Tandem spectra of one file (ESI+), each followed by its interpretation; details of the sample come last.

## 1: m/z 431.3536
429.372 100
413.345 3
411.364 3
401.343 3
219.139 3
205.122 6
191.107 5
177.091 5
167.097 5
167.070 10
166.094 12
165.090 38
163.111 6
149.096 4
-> Tentative composition C28H47O3+. This scan alone may not settle the call. RT = 5.5 min

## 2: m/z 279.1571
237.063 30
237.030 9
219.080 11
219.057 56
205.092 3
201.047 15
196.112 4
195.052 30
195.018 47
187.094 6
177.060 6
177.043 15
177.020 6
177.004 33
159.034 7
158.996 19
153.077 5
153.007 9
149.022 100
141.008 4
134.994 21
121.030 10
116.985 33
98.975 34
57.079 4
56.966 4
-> Tentative composition C16H23O4+. This scan alone may not settle the call. Some main peaks are unassigned, so the spectrum may be mixed. RT = 5.5 min

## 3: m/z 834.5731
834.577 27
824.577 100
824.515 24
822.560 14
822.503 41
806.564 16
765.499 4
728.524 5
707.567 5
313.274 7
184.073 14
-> Tentative composition C48H76N5O7+. This ion alone may not settle the call. Some main peaks are unassigned, so the spectrum may be mixed. RT = 5.4 min

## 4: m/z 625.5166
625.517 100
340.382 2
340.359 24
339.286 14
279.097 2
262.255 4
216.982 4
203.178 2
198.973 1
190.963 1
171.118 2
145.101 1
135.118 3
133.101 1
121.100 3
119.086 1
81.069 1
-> Reads as siloxane background ion. This scan alone may not settle the call. Confidence 0.93. RT = 5.3 min

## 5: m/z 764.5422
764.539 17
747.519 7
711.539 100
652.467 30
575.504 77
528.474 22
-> Tentative composition C40H79NO10P+. This scan alone may not settle the call. Confidence 0.68. RT = 5.5 min.
Peak assignments: m/z 764.539 C40H79NO10P+ (precursor); m/z 747.519 C40H76O10P+ (NH3 lost); m/z 652.467 C37H67NO6P+; m/z 575.504 C37H67O4+

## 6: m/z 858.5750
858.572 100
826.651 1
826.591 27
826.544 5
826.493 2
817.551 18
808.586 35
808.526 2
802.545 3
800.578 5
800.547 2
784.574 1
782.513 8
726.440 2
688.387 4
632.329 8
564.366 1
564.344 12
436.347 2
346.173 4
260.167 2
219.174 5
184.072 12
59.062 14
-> Neutral losses: CH4O to 826.544. Small ions: 59.062 C2H7N2+. RT = 5.3 min

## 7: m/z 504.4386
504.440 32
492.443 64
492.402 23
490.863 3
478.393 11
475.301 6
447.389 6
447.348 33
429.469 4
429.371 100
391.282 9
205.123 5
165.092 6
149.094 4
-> Likely formula C30H59NO3 ([M+Na]+, ion C30H59NNaO3+). Class: Sphingolipids. This scan alone may not settle the call. Confidence 0.84. RT = 5.6 min.
Peak assignments: m/z 504.440 C30H59NNaO3+ (precursor); m/z 429.371 C27H50NaO2+ (C3H9NO lost); m/z 165.092 C10H13O2+

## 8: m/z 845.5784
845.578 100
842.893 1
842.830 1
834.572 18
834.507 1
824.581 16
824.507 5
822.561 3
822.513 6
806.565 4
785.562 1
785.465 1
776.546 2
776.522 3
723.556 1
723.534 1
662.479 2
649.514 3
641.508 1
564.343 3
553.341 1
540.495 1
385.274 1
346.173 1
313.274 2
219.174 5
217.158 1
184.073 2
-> Tentative composition C48H82N2O8P+. This ion alone may not settle the call. RT = 5.4 min

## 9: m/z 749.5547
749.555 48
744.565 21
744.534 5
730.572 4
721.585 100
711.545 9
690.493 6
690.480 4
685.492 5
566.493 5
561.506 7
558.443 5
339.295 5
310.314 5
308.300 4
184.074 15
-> Tentative composition C41H79N2NaO6P+. This ion alone may not settle the call. Some main peaks are unassigned, so the spectrum may be mixed. RT = 5.6 min

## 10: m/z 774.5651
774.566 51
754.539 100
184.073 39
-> Tentative composition C42H81NO9P+. RT = 5.6 min

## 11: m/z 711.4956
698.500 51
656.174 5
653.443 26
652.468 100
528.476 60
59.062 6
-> Tentative composition C42H67N2O7+. This ion alone may not settle the call. Confidence 0.84. RT = 5.5 min.
Peak assignments: m/z 653.443 C40H61O7+ (C2H6N2 lost); m/z 528.476 C35H62NO2+

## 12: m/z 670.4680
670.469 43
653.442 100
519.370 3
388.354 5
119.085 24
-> Likely formula C40H60O7 ([M+NH4]+, ion C40H64NO7+). Confidence 0.78. RT = 5.5 min.
Peak assignments: m/z 670.469 C40H64NO7+ (precursor); m/z 653.442 C40H61O7+ (NH3 lost); m/z 119.085 C9H11+
Structure candidates for C40H60O7 [M+NH4]+, most likely first: CCCCCCCCCCCCCCCCCC(=O)OCC(O)C1OC(c2ccc(C)cc2)OC2COC(c3ccc(C)cc3)OC21 0.30; CCCCCCCCCCCCCCCCCC(=O)OCC(O)C1OC(c2ccc(C)c(C)c2)OC2COC(c3ccccc3)OC21 (in silico) 0.03; CCCCCCCCCCCCCCCC(=O)OCC(O)C1OC(c2ccc(CC)cc2)OC2COC(c3ccc(CC)cc3)OC21 (in silico) 0.03; something else 0.64

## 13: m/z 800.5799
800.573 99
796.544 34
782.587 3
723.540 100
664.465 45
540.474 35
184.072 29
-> Tentative composition C44H83NO9P+. This scan alone may not settle the call. RT = 5.3 min

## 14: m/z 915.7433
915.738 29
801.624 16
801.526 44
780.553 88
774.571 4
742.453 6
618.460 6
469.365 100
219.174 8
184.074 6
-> The ion is C58H100NaO6+. This scan alone may not settle the call. Some main peaks are unassigned, so the spectrum may be mixed. RT = 5.6 min

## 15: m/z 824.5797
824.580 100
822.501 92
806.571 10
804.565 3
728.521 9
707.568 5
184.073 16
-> Tentative composition C46H83NO9P+. RT = 5.4 min

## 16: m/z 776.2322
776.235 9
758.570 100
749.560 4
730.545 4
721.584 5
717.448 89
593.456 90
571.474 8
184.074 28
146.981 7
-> Reads as siloxane background ion. This scan alone may not settle the call. Confidence 0.93. RT = 5.6 min

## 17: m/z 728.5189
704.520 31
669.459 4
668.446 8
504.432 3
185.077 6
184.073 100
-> Tentative composition C40H75NO8P+. Confidence 0.72. RT = 5.6 min.
Peak assignments: m/z 184.073 C5H15NO4P+

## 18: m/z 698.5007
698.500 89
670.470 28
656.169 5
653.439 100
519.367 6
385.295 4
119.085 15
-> Neutral losses: C2H4 to 670.470, C2H7N to 653.439. Formula candidates: C42H68NO7+ 0.26. RT = 5.5 min

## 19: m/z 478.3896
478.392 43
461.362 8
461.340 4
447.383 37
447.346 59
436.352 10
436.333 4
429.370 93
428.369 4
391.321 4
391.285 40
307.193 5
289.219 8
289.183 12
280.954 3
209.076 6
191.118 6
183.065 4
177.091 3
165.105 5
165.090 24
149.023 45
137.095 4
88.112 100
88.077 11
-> Tentative composition C29H52NO4+. Confidence 0.76. RT = 5.6 min.
Peak assignments: m/z 478.392 C29H52NO4+ (precursor); m/z 461.362 C29H49O4+ (NH3 lost); m/z 447.346 C28H47O4+ (CH5N lost); m/z 391.285 C24H39O4+ (C5H13N lost); m/z 307.193 C18H27O4+; m/z 165.090 C10H13O2+; m/z 149.023 C8H5O3+

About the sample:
Species: Mus musculus
Sample: time: 10 months; treatment: maternal Mediterranean high-fat diet, no BPA; material: plasma
Project: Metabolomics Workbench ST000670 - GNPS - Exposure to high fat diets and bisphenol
